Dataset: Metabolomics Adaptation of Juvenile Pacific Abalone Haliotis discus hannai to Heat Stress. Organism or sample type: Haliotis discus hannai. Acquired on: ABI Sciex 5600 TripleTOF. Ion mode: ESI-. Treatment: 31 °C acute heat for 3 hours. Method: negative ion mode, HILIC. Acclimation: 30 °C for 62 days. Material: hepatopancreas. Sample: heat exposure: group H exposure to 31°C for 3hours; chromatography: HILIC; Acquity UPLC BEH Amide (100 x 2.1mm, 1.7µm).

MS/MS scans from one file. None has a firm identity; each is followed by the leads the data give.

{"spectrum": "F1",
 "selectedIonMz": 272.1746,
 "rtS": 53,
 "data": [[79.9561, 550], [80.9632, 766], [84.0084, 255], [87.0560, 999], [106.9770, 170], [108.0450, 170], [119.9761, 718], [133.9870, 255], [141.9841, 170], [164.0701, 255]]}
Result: No confident match or formula.

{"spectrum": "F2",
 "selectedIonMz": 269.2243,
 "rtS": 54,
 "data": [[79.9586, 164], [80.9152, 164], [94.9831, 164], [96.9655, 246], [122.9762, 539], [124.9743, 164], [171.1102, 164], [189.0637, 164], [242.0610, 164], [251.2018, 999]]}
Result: No annotation.

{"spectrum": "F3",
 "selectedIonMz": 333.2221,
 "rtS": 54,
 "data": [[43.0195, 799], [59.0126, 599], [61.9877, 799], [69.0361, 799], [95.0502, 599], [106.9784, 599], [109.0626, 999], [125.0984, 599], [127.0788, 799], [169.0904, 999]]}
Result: Unknown.

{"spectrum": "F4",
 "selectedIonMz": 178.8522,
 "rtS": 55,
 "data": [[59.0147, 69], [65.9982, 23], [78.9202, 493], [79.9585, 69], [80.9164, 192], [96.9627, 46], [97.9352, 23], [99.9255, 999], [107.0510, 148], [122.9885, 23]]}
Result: Reads as inorganic or metal-containing ion. Estimated probability 0.80.

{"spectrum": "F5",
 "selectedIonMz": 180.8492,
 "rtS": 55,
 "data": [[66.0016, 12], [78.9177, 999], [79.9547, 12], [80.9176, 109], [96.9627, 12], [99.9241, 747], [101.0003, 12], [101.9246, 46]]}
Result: Reads as inorganic or metal-containing ion. Estimated probability 0.80.

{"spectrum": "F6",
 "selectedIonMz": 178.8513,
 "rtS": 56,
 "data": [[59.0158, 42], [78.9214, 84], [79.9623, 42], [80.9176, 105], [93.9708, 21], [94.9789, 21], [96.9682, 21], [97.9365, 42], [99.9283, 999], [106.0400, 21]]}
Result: Reads as inorganic or metal-containing ion. Estimated probability 0.80.

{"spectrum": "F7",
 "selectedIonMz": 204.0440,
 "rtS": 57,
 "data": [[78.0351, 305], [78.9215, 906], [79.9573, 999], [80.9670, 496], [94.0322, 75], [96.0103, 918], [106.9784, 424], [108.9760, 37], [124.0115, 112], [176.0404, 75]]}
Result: Reads as inorganic or metal-containing ion. Estimated probability 0.80.

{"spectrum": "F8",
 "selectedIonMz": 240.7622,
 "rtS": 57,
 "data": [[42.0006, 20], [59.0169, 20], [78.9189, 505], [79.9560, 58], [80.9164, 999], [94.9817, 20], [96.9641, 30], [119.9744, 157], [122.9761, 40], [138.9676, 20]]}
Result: Reads as inorganic or metal-containing ion. Estimated probability 0.80.

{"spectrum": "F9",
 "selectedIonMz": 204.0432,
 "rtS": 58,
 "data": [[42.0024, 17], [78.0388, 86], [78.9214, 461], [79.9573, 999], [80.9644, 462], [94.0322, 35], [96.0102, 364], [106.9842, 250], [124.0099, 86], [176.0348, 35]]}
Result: Reads as inorganic or metal-containing ion. Estimated probability 0.80.

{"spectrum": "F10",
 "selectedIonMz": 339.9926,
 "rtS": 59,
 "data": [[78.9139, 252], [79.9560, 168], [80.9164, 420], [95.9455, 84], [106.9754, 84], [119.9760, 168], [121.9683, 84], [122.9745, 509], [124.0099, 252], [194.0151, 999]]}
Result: No annotation. The spectrum may be mixed.

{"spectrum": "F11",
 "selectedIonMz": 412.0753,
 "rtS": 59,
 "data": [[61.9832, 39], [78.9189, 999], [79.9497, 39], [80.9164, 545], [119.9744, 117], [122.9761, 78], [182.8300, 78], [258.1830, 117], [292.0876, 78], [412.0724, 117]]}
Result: Reads as inorganic or metal-containing ion. This scan alone may not settle the call. Estimated probability 0.78.

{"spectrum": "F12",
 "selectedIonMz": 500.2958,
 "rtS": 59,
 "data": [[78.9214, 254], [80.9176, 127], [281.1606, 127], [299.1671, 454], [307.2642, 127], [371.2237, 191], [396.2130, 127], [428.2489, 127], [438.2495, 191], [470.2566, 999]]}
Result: Ranked ion formulas (unconfirmed): C22H47NO9P-, score 0.44.

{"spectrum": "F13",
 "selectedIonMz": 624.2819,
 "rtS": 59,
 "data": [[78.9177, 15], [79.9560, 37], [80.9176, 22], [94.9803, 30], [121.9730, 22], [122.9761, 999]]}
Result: Ranked ion formulas (unconfirmed): C31H46NO10S-, score 0.13.

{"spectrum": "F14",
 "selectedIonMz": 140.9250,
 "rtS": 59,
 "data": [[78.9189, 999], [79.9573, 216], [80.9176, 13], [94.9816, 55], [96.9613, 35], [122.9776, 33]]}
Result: Reads as inorganic or metal-containing ion. Estimated probability 0.80.

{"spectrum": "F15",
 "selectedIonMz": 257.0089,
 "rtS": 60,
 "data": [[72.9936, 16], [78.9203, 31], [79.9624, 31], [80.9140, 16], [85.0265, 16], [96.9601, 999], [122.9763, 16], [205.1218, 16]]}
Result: Reads as inorganic or metal-containing ion. Estimated probability 0.80.

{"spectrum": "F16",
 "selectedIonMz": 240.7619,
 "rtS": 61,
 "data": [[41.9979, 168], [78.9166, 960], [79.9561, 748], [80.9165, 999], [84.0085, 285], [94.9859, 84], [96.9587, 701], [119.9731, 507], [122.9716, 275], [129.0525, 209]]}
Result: Reads as inorganic or metal-containing ion. Estimated probability 0.80.

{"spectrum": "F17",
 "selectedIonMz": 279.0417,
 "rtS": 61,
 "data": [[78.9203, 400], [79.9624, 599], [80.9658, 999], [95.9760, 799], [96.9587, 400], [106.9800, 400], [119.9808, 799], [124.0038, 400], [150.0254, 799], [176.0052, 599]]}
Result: Ranked ion formulas (unconfirmed): C12H11N2O4S-, score 0.09.

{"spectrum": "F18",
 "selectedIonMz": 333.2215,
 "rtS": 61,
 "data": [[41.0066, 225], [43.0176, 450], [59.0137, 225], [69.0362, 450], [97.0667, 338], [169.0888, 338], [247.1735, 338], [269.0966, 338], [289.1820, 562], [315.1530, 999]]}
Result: No confident match or formula.

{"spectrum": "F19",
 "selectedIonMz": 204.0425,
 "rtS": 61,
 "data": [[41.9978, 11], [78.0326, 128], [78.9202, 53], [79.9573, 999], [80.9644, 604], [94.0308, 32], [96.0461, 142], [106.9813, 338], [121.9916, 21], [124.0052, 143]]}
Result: Reads as inorganic or metal-containing ion. Estimated probability 0.80.

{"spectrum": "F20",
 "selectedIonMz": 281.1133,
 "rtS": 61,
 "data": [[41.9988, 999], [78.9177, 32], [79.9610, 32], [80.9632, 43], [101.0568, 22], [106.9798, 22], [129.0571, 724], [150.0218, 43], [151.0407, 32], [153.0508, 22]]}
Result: Ranked ion formulas (unconfirmed): C13H17N2O5-, score 0.78. Top candidate: [M-H]- of C13H18N2O5. Assuming C13H17N2O5-: assigned ions: 150.0218 C7H4NO3-, 129.0571 C6H9O3-, 41.9988 CNO-. The spectrum may be mixed.

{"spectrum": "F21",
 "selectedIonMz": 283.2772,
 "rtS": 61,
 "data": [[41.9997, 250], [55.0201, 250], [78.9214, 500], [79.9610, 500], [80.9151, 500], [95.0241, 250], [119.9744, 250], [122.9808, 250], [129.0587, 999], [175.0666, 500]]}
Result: Unknown.

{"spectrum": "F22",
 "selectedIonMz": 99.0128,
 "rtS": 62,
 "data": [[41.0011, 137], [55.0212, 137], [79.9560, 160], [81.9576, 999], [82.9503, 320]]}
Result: Reads as inorganic or metal-containing ion. This scan alone may not settle the call. Estimated probability 0.78.

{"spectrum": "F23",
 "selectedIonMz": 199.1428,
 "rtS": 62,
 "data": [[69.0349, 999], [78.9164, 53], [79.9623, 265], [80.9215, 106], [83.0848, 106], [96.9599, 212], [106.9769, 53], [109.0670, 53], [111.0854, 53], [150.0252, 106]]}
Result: Ranked ion formulas (unconfirmed): C10H19N2O2-, score 0.12.

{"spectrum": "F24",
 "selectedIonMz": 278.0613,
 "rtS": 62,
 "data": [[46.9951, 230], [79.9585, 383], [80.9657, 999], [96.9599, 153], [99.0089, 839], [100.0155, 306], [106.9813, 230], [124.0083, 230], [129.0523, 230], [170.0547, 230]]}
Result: Ranked ion formulas (unconfirmed): C12H12N3O3S-, score 0.10.

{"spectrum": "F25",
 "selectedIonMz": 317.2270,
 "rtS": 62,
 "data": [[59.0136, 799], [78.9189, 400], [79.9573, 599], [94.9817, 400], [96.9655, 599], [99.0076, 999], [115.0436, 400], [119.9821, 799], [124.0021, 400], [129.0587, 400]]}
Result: No confident match or formula.

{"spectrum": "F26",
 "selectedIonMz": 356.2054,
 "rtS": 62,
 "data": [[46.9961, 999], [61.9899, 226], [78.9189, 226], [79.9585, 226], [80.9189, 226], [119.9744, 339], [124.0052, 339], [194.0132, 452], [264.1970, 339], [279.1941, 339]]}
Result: Unassigned.

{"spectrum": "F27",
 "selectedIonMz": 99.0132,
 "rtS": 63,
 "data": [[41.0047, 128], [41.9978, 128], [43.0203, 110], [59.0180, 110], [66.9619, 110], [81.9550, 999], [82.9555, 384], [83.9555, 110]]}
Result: Reads as inorganic or metal-containing ion. Estimated probability 0.80.

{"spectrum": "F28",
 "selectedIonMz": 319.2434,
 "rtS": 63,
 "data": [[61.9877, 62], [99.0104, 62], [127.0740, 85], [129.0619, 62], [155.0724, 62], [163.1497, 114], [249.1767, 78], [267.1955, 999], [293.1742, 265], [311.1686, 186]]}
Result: No annotation.

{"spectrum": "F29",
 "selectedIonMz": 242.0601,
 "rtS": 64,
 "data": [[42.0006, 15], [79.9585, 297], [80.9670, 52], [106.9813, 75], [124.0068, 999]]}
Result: Ranked ion formulas (unconfirmed): C9H12N3O3S-, score 0.90. Top candidate: [M-H]- of C9H13N3O3S. Assuming C9H12N3O3S-: assigned ions: 124.0068 C2H6NO3S-, 106.9813 C2H3O3S-, 80.9670 HO3S-.

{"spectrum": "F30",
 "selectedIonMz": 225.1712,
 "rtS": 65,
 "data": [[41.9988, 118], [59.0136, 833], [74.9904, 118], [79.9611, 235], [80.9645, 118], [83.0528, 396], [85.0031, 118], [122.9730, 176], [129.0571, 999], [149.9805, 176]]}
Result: Not annotated.
